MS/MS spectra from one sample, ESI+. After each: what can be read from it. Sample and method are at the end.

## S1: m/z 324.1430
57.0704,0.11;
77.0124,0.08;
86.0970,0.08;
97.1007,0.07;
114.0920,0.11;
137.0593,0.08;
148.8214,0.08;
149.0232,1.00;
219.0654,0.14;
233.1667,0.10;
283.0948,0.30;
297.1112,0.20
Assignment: Best ion formula, uncertain: C16H22NO6+. RT = 8.1 min.
Peak formulas, by exact mass: 57.0704 C4H9+ | 86.0970 C5H12N+ | 97.1007 C7H13+ | 114.0920 C6H12NO+ | 137.0593 C8H9O2+ | 149.0232 C8H5O3+ | 219.0654 C12H11O4+

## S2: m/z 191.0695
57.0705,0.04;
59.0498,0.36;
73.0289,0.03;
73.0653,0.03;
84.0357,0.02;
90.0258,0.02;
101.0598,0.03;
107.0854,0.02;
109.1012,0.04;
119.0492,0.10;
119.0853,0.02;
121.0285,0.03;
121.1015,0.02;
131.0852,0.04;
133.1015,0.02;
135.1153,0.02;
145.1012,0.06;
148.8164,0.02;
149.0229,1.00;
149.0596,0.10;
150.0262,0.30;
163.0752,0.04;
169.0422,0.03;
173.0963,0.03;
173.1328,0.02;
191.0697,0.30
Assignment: Best ion formula, uncertain: C11H11O3+. RT = 8.1 min.
Peak formulas, by exact mass: 59.0498 C3H7O+ | 119.0492 C8H7O+ (C3H4O2 lost) | 149.0229 C8H5O3+ (C3H6 lost) | 149.0596 C9H9O2+ (C2H2O lost) | 191.0697 C11H11O3+ precursor

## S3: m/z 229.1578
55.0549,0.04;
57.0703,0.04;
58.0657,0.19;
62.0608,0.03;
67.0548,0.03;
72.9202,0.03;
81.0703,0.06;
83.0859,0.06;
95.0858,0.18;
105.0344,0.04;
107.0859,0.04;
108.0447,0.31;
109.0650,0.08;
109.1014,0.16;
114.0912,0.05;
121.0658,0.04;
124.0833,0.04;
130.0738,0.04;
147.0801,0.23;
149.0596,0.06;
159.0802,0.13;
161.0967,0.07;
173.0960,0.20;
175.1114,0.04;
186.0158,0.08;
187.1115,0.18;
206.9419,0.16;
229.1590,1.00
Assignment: Best ion formula, uncertain: C16H21O+. RT = 8.1 min.
Peak formulas, by exact mass: 55.0549 C4H7+ | 57.0703 C4H9+ | 67.0548 C5H7+ | 81.0703 C6H9+ | 83.0859 C6H11+ | 95.0858 C7H11+ | 105.0344 C7H5O+ | 107.0859 C8H11+ | 109.0650 C7H9O+ | 109.1014 C8H13+ | 147.0801 C10H11O+ (C6H10 lost) | 159.0802 C11H11O+ (C5H10 lost) | 161.0967 C11H13O+ (C5H8 lost) | 173.0960 C12H13O+ (C4H8 lost) | 175.1114 C12H15O+ (C4H6 lost) | 187.1115 C13H15O+ (C3H6 lost) | 229.1590 C16H21O+ precursor

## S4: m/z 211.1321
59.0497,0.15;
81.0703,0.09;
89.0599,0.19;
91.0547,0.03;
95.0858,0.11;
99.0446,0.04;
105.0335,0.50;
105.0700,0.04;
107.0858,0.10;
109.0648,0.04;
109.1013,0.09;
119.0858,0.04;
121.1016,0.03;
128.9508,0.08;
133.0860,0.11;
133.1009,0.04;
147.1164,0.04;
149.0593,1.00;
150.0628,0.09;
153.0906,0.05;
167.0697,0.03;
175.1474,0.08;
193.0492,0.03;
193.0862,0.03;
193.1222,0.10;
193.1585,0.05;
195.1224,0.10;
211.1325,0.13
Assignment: Ion C12H19O3+, likely [M+H]+ of C12H18O3; structure open. RT = 8.1 min.
Peak formulas, by exact mass: 59.0497 C3H7O+ | 81.0703 C6H9+ | 95.0858 C7H11+ | 105.0335 C7H5O+ | 107.0858 C8H11+ | 109.0648 C7H9O+ | 109.1013 C8H13+ | 133.1009 C10H13+ (C2H6O3 lost) | 149.0593 C9H9O2+ (C3H10O lost) | 153.0906 C9H13O2+ (C3H6O lost) | 193.1222 C12H17O2+ (H2O lost) | 211.1325 C12H19O3+ precursor

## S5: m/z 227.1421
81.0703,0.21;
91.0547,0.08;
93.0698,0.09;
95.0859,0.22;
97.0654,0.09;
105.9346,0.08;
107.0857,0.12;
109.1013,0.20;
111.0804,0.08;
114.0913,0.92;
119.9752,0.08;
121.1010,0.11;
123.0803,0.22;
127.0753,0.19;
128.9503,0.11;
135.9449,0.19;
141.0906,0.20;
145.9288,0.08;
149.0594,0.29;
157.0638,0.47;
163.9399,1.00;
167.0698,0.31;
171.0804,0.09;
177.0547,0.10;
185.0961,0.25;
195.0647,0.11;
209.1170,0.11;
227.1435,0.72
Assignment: The ion is C16H19O+. This ion alone may not settle the call. Much of the strong signal is not assigned to this ion. RT = 8.2 min

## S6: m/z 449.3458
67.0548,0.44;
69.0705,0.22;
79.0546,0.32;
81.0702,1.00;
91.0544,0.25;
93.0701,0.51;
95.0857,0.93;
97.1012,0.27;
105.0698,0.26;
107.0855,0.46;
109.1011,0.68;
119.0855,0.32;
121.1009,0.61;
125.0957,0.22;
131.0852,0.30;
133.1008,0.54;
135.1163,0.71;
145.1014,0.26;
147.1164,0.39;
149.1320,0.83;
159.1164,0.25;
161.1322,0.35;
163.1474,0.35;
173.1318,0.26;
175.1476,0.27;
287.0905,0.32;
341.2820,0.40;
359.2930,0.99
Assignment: Best ion formula, uncertain: C24H49O7+. RT = 8.2 min.
Peak formulas, by exact mass: 67.0548 C5H7+ | 69.0705 C5H9+ | 79.0546 C6H7+ | 81.0702 C6H9+ | 91.0544 C7H7+ | 93.0701 C7H9+ | 95.0857 C7H11+ | 97.1012 C7H13+ | 105.0698 C8H9+ | 107.0855 C8H11+ | 109.1011 C8H13+ | 119.0855 C9H11+ | 121.1009 C9H13+ | 125.0957 C8H13O+ | 131.0852 C10H11+ | 133.1008 C10H13+ | 135.1163 C10H15+ | 145.1014 C11H13+ | 147.1164 C11H15+ | 149.1320 C11H17+ | 159.1164 C12H15+ | 161.1322 C12H17+ | 163.1474 C12H19+ | 173.1318 C13H17+ | 175.1476 C13H19+ | 359.2930 C24H39O2+ (H10O5 lost)

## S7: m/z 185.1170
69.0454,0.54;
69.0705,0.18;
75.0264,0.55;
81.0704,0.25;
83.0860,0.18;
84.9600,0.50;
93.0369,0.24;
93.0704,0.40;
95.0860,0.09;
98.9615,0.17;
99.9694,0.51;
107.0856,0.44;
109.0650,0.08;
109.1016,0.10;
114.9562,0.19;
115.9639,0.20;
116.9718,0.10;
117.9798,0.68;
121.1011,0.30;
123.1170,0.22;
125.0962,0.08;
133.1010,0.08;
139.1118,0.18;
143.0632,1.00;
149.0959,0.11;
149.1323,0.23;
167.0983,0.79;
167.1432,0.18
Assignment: Neutral losses: 2 H2O to 149.0959, CH2O2 to 139.1118, CH2O2 + H2O to 121.1011. Fragments with one fitting formula: 139.1118 C9H15O+, 133.1010 C10H13+, 125.0962 C8H13O+, 123.1170 C9H15+, 121.1011 C9H13+, 109.1016 C8H13+, 109.0650 C7H9O+, 107.0856 C8H11+, 95.0860 C7H11+, 93.0704 C7H9+, 83.0860 C6H11+, 81.0704 C6H9+, 69.0705 C5H9+. RT = 8.2 min

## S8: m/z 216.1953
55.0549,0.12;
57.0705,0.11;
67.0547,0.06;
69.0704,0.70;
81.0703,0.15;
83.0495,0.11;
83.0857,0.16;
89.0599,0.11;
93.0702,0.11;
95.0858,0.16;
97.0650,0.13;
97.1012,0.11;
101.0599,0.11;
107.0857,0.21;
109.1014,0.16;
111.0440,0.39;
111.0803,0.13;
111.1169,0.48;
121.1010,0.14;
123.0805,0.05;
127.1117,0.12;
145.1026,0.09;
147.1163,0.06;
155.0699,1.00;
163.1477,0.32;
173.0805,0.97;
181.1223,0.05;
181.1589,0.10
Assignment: Ion C12H26NO2+, likely [M+NH4]+ of C12H22O2; structure open. RT = 8.3 min.
Peak formulas, by exact mass: 55.0549 C4H7+ | 57.0705 C4H9+ | 67.0547 C5H7+ | 69.0704 C5H9+ | 81.0703 C6H9+ | 83.0495 C5H7O+ | 83.0857 C6H11+ | 93.0702 C7H9+ | 95.0858 C7H11+ | 97.0650 C6H9O+ | 97.1012 C7H13+ | 101.0599 C5H9O2+ | 107.0857 C8H11+ | 109.1014 C8H13+ | 111.0803 C7H11O+ | 111.1169 C8H15+ | 121.1010 C9H13+ (C3H13NO2 lost) | 127.1117 C8H15O+ (C4H11NO lost) | 163.1477 C12H19+ (2 H2O + NH3 lost) | 181.1589 C12H21O+ (H2O + NH3 lost)
Possible structures for C12H22O2 [M+NH4]+ (probability): gamma-Dodecalactone, CCCCCCCCC1CCC(=O)O1 (0.06) | 5-heptyl-3-methyloxolan-2-one, CCCCCCCC1CC(C)C(=O)O1 (0.05) | 10-Methylundecan-4-olide, CC(C)CCCCCC1CCC(=O)O1 (0.03) | none of these (0.86)

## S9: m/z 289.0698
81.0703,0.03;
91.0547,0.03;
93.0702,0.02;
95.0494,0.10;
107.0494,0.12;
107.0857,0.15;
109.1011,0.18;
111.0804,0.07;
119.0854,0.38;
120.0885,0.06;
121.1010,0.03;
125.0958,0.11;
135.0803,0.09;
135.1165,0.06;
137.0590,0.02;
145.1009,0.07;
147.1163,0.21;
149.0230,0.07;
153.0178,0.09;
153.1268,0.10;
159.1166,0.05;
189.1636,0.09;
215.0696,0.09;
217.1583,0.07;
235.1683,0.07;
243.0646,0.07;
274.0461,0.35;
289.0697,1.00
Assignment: Ion C15H13O6+, likely [M+H]+ of C15H12O6; structure open. RT = 8.3 min

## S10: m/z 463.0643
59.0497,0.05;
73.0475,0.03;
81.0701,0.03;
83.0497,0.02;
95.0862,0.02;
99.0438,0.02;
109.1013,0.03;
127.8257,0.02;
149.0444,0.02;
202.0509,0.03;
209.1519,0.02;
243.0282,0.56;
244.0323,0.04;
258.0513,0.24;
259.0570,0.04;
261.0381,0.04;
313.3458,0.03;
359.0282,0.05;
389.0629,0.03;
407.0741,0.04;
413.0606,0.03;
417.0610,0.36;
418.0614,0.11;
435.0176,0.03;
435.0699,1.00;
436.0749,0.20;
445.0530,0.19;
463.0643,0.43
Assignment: Neutral losses: CO to 435.0699, CH2O2 to 417.0610. Candidate ion formulas, none certain: C16H19N2O12S+ (78% of fragment height). RT = 8.3 min

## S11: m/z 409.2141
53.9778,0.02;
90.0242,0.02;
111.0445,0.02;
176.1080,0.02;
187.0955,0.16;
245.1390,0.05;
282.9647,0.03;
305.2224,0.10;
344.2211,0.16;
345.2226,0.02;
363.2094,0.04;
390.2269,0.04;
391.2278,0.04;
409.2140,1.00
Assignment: Neutral losses: CH2O2 to 363.2094. Fragments with one fitting formula: 111.0445 C6H7O2+. RT = 8.3 min

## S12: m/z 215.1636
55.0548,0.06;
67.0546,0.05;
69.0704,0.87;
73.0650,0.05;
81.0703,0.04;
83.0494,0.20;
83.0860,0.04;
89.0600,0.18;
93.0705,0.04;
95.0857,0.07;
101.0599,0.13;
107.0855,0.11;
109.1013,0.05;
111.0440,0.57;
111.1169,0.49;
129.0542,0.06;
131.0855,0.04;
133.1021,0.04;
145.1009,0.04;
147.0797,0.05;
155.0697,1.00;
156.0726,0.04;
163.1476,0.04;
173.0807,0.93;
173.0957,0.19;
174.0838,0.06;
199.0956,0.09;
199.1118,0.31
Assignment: Best ion formula, uncertain: C12H23O3+. RT = 8.3 min.
Peak formulas, by exact mass: 55.0548 C4H7+ | 67.0546 C5H7+ | 69.0704 C5H9+ | 73.0650 C4H9O+ | 81.0703 C6H9+ | 83.0494 C5H7O+ | 95.0857 C7H11+ | 101.0599 C5H9O2+ | 107.0855 C8H11+ | 109.1013 C8H13+ | 111.0440 C6H7O2+ | 111.1169 C8H15+ | 129.0542 C6H9O3+ (C6H14 lost)

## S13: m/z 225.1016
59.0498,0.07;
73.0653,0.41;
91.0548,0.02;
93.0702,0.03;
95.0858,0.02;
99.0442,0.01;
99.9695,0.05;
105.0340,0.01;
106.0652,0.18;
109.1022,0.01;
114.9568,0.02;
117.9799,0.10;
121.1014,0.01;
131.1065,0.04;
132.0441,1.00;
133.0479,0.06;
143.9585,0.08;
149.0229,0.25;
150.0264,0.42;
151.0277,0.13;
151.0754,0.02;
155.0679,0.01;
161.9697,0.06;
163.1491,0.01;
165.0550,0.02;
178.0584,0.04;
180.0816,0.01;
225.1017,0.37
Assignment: The ion is C14H13N2O+. RT = 8.4 min

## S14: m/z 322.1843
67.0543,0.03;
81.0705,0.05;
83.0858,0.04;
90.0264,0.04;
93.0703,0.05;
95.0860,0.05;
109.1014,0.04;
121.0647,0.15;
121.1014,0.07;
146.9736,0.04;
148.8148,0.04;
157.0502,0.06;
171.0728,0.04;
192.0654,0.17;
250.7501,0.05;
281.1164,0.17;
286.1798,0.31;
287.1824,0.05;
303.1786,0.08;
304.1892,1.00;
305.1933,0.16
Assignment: Best ion formula, uncertain: C14H28NO7+. A better scan would help confirm this. Much of the strong signal is not assigned to this ion. RT = 8.5 min

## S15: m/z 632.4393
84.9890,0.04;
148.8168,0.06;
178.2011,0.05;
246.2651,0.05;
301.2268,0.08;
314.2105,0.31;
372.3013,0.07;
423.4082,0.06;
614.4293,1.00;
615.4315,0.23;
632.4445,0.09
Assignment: Neutral losses: H2O to 614.4293. Candidate ion formulas, none certain: C39H58N3O4+ (63% of fragment height). The first would be C39H57N3O4 as [M+H]+. Under C39H58N3O4+: fragment formulas: 614.4293 C39H56N3O3+, 372.3013 C23H38N3O+, 314.2105 C20H28NO2+, 301.2268 C19H29N2O+. RT = 8.6 min

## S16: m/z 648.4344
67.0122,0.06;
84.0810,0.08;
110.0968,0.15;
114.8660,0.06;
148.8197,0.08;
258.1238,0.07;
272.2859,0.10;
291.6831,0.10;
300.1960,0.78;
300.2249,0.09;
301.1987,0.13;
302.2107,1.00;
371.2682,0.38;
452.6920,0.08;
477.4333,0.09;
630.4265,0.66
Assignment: Neutral losses: H2O to 630.4265. Fragments with one fitting formula: 110.0968 C7H12N+, 84.0810 C5H10N+. RT = 8.6 min

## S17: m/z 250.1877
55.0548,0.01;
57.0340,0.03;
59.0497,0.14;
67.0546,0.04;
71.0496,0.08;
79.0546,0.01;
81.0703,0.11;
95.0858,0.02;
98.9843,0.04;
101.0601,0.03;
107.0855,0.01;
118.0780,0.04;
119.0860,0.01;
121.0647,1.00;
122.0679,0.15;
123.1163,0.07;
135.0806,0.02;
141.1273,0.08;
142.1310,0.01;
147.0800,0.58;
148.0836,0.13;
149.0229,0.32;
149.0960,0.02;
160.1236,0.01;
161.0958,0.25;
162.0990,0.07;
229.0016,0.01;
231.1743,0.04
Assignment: Fragments with one fitting formula: 123.1163 C9H15+, 81.0703 C6H9+, 71.0496 C4H7O+, 59.0497 C3H7O+. RT = 8.9 min

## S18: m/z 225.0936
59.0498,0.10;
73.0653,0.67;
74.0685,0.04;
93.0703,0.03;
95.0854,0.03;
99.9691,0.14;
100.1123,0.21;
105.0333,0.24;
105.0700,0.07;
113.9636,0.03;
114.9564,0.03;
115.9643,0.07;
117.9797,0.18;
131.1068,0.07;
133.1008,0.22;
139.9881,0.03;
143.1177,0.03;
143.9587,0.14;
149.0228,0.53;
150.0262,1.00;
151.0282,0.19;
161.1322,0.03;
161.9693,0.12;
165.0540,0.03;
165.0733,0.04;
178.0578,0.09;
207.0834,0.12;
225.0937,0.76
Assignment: Neutral losses: H2O to 207.0834. Fragments with one fitting formula: 133.1008 C10H13+, 105.0700 C8H9+, 73.0653 C4H9O+, 59.0498 C3H7O+. RT = 8.9 min

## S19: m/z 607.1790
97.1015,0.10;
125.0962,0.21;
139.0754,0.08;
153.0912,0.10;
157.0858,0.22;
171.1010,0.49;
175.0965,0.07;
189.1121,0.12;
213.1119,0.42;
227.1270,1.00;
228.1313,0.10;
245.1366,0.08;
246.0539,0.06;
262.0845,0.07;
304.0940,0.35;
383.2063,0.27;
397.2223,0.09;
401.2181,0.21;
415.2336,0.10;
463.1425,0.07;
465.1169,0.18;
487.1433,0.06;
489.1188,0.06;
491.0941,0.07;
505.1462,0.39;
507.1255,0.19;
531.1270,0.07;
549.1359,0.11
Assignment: [M+H]+ of C32H30O12; a weak lead is COc1cc(OC)c2c(O)c3c(c(-c4c(OC)cc5cc(O)c6c(c5c4OC)OC(C)(O)CC6=O)c2c1)OC(C)(O)CC3=O or something close to it. Likely class: Naphthopyrans. RT = 8.9 min.
Peak formulas, by exact mass: 97.1015 C7H13+ | 125.0962 C8H13O+ | 139.0754 C8H11O2+ | 153.0912 C9H13O2+ | 157.0858 C8H13O3+ | 171.1010 C9H15O3+ | 175.0965 C8H15O4+ | 189.1121 C9H17O4+ | 213.1119 C11H17O4+ | 227.1270 C12H19O4+ | 304.0940 C16H16O6+• | 465.1169 C25H21O9+ | 489.1188 C27H21O9+ | 491.0941 C26H19O10+ | 505.1462 C28H25O9+ | 507.1255 C27H23O10+ | 531.1270 C29H23O10+ (C3H8O2 lost) | 549.1359 C29H25O11+ (C3H6O lost)
Possible structures for C32H30O12 [M+H]+ (probability): bifonsecin B, COc1cc(OC)c2c(O)c3c(c(-c4c5c(c(O)c6c(OC)cc(OC)cc46)C(=O)CC(C)(O)O5)c2c1)OC(C)(O)CC3=O (0.07) | aurasperone B, COc1cc(OC)c2c(O)c3c(c(-c4c(OC)cc5cc6c(c(O)c5c4OC)C(=O)CC(C)(O)O6)c2c1)OC(C)(O)CC3=O (0.05) | COc1cc(OC)c2c(O)c3c(c(-c4c(OC)cc5cc(O)c6c(c5c4OC)OC(C)(O)CC6=O)c2c1)OC(C)(O)CC3=O (0.03) | none of these (0.85)

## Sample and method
The study covers: Bacteria, Fungi
Acquired on: Q Exactive Plus
Material: building material coupon swab
Setting: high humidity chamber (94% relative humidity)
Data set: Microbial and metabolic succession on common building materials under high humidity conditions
Tags: metabolomics, built environment
